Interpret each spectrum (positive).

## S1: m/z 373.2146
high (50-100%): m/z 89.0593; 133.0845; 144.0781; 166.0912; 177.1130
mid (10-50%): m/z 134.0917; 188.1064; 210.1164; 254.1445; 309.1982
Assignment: Likely magnesium adduct ion: MgC11H33N4O8+. Retention time: 192 s.

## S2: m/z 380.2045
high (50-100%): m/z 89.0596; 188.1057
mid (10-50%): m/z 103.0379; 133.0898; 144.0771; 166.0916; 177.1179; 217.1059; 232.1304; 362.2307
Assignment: Tentative composition C20H30NO6+. A better scan would help confirm this. Retention time: 193 s.

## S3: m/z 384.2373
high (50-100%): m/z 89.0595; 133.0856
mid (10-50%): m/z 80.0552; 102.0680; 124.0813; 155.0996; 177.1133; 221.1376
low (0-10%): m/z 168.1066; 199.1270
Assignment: C20H34NO6+; most likely C20H33NO6 as [M+H]+. No structure assigned. A better scan would help confirm this. Retention time: 194 s.
Peak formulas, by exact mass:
89.0595 C4H9O2+
133.0856 C6H13O3+
177.1133 C11H15NO+•
221.1376 C10H21O5+ (loss of C10H13NO)

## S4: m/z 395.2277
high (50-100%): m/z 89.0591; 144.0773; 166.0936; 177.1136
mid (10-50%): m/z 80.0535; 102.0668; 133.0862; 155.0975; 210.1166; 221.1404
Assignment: Small ions: 133.0862 C6H13O3+, 89.0591 C4H9O2+. No formula scored well. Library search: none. Retention time: 195 s.

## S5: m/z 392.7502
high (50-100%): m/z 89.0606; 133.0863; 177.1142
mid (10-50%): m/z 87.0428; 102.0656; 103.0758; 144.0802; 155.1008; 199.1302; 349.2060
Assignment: Small ions: 144.0802 C10H10N+, 133.0863 C6H13O3+, 103.0758 C5H11O2+, 102.0656 C3H8N3O+. No formula scored well. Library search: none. Retention time: 195 s.

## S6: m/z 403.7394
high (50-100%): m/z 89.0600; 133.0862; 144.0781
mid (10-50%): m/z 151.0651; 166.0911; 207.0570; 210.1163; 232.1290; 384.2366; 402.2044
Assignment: Small ions: 133.0862 C6H13O3+, 89.0600 C4H9O2+. No formula scored well. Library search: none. Retention time: 195 s.

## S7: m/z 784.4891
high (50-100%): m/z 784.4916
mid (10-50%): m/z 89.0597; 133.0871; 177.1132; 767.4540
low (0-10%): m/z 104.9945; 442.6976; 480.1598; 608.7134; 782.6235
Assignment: [M+NH4]+ of C34H70O18, probably HO-PEG17-OH, OCCOCCOCCOCCOCCOCCOCCOCCOCCOCCOCCOCCOCCOCCOCCOCCOCCO. Retention time: 195 s.

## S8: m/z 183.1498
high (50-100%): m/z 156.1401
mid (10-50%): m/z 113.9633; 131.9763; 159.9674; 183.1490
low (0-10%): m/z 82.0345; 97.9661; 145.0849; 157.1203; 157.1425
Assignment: Composition C10H19N2O+; not identified further. A better scan would help confirm this. Much of the strong signal is not assigned to this ion. Retention time: 195 s.

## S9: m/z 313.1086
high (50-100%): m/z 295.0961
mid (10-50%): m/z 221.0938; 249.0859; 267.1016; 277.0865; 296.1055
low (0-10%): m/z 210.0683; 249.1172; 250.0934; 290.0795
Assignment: C18H17O5+; most likely C18H16O5 as [M+H]+. No structure assigned. A better scan would help confirm this. Retention time: 196 s.
Peak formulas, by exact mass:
210.0683 C14H10O2+•
267.1016 C17H15O3+ (loss of CH2O2)
277.0865 C18H13O3+ (loss of 2 H2O)
295.0961 C18H15O4+ (loss of H2O)
296.1055 C18H16O4+•

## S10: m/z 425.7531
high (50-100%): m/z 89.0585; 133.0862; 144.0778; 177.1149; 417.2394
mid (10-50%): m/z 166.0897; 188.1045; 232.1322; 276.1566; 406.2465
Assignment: Small ions: 133.0862 C6H13O3+, 89.0585 C4H9O2+. No formula scored well. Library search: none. Retention time: 197 s.

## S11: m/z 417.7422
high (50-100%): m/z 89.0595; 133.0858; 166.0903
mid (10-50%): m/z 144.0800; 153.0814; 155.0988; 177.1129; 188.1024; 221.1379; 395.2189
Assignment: Small ions: 144.0800 C10H10N+, 89.0595 C4H9O2+. No formula scored well. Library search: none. Retention time: 197 s.

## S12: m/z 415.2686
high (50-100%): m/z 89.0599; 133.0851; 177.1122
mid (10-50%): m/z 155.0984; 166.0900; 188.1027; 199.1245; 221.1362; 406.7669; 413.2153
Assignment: Small ions: 89.0599 C4H9O2+. No formula scored well. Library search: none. Retention time: 197 s.

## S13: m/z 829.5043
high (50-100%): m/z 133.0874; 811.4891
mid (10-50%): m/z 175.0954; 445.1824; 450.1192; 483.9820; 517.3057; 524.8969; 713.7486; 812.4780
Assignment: Neutral losses: NH3 to 812.4780, H2O to 811.4891. No formula scored well. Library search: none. Retention time: 198 s.

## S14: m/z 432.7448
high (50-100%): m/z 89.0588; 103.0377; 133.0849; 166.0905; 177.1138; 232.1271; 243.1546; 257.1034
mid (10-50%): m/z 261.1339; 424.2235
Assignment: Small ions: 89.0588 C4H9O2+. No formula scored well. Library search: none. Retention time: 198 s.

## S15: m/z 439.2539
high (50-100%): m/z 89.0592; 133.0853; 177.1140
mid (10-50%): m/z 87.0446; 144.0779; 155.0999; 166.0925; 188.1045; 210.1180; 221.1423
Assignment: Small ions: 89.0592 C4H9O2+, 87.0446 C4H7O2+. No formula scored well. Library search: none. Retention time: 199 s.

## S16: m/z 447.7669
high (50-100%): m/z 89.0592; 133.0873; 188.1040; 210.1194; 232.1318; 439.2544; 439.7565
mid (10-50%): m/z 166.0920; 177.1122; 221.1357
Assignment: Small ions: 89.0592 C4H9O2+. No formula scored well. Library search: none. Retention time: 200 s.

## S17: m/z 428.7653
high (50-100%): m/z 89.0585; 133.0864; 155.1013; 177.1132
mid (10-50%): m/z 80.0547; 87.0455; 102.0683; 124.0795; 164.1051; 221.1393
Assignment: Small ions: 133.0864 C6H13O3+, 89.0585 C4H9O2+. No formula scored well. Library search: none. Retention time: 200 s.

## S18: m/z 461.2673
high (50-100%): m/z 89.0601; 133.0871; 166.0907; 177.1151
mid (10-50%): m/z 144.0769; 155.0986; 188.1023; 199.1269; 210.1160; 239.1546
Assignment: Small ions: 89.0601 C4H9O2+. No formula scored well. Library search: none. Retention time: 202 s.

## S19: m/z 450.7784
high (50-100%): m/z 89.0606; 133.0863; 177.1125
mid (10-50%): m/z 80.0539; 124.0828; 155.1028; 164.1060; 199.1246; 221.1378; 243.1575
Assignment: Small ions: 133.0863 C6H13O3+. No formula scored well. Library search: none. Retention time: 202 s.

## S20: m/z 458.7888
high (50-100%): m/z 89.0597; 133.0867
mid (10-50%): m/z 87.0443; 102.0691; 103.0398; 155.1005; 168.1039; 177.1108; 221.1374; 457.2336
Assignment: Small ions: 103.0398 C4H7O3+, 89.0597 C4H9O2+, 87.0443 C4H7O2+. No formula scored well. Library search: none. Retention time: 204 s.

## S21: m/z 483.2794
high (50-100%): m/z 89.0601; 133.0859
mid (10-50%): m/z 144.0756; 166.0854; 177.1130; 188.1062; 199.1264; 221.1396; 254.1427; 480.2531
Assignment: Small ions: 144.0756 C5H10N3O2+, 133.0859 C6H13O3+, 89.0601 C4H9O2+. No formula scored well. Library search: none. Retention time: 204 s.

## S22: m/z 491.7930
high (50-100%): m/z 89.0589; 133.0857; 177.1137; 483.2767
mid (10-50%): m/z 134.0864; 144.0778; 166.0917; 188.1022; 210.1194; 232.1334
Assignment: Small ions: 89.0589 C4H9O2+. No formula scored well. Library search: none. Retention time: 204 s.

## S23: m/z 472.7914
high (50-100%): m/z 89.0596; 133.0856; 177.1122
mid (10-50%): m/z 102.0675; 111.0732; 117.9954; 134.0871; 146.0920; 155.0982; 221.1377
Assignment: Small ions: 89.0596 C4H9O2+. No formula scored well. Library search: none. Retention time: 205 s.

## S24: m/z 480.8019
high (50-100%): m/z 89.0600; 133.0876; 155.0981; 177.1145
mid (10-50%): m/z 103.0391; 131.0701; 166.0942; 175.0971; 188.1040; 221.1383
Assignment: Small ions: 103.0391 C4H7O3+, 89.0600 C4H9O2+. No formula scored well. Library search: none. Retention time: 206 s.

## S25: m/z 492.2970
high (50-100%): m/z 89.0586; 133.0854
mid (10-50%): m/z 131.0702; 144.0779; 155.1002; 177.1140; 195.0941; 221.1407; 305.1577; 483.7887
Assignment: Small ions: 89.0586 C4H9O2+. No formula scored well. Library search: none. Retention time: 206 s.

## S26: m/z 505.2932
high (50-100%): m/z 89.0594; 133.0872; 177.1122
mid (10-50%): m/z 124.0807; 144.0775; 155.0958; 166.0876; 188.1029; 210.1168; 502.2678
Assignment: Small ions: 89.0594 C4H9O2+. No formula scored well. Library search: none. Retention time: 207 s.

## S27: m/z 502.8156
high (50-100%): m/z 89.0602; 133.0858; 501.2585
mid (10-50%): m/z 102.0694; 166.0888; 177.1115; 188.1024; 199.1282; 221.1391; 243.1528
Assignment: Small ions: 89.0602 C4H9O2+. No formula scored well. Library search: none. Retention time: 207 s.

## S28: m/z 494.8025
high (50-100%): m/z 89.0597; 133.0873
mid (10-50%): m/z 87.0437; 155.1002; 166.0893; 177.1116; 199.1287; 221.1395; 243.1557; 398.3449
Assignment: Small ions: 89.0597 C4H9O2+, 87.0437 C4H7O2+. No formula scored well. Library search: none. Retention time: 207 s.

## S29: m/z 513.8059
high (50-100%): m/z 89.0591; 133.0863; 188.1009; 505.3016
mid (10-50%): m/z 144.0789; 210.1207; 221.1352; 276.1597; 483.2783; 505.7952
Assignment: Small ions: 133.0863 C6H13O3+, 89.0591 C4H9O2+. No formula scored well. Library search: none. Retention time: 208 s.

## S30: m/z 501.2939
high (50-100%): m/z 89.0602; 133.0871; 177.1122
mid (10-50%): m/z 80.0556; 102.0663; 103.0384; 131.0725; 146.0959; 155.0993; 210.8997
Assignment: Tentative composition C22H45O12+. A better scan would help confirm this. Retention time: 209 s.

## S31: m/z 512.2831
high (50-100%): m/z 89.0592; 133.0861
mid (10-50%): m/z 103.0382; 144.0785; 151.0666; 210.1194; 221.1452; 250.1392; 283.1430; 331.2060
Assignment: Small ions: 133.0861 C6H13O3+, 103.0382 C4H7O3+, 89.0592 C4H9O2+. No formula scored well. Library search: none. Retention time: 209 s.

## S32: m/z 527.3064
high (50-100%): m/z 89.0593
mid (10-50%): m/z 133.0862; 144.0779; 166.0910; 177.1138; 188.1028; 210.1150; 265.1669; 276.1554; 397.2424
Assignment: Tentative composition C24H47O12+. A better scan would help confirm this. Retention time: 209 s.
Peak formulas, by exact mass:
89.0593 C4H9O2+
133.0862 C6H13O3+
397.2424 C18H37O9+ (loss of C6H10O3)

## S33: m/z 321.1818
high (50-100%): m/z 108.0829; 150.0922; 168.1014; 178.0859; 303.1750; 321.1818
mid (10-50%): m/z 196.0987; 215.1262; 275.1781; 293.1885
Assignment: Tentative composition C17H25N2O4+. A better scan would help confirm this. Retention time: 211 s.

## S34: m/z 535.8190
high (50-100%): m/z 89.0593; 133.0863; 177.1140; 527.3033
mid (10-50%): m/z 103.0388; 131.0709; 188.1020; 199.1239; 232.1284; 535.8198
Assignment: Small ions: 133.0863 C6H13O3+, 131.0709 C6H11O3+, 103.0388 C4H7O3+, 89.0593 C4H9O2+. No formula scored well. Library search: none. Retention time: 211 s.

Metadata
Source: Homo sapiens
Acquired on: maXis
Study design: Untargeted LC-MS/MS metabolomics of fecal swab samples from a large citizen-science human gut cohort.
Material: feces
Clinical group: healthy
Extract: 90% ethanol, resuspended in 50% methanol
Study: AmericanGut3K dataset
